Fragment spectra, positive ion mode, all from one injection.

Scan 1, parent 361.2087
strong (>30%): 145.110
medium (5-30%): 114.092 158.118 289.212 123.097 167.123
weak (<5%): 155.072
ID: Formula candidates: C15H29N4O6+ (68% of fragment height). RT = 0.4 min

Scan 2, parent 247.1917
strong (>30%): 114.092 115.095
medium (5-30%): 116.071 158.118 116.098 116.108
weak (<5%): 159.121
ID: Unknown. RT = 0.4 min

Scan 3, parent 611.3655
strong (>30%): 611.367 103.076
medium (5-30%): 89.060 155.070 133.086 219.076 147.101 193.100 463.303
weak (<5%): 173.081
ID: Fragments with one fitting formula: 89.060 C4H9O2+. RT = 7.1 min

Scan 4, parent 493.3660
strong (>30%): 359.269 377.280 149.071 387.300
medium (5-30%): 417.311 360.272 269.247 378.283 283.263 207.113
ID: Ion C28H49N2O5+, likely [M+H]+ of C28H48N2O5; structure open. (p = 0.82). RT = 7.6 min.
Peak formulas, by exact mass: 417.311: C25H41N2O3+ loss of C3H8O2; 387.300: C24H39N2O2+; 377.280: C22H37N2O3+; 359.269: C22H35N2O2+; 283.263: C18H35O2+; 269.247: C17H33O2+; 207.113: C11H15N2O2+

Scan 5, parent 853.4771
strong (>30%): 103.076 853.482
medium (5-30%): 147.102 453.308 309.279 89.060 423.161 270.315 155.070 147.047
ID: Fragments with one fitting formula: 89.060 C4H9O2+. RT = 8.9 min

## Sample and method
Source: Homo sapiens
Acquired on: Q Exactive
Study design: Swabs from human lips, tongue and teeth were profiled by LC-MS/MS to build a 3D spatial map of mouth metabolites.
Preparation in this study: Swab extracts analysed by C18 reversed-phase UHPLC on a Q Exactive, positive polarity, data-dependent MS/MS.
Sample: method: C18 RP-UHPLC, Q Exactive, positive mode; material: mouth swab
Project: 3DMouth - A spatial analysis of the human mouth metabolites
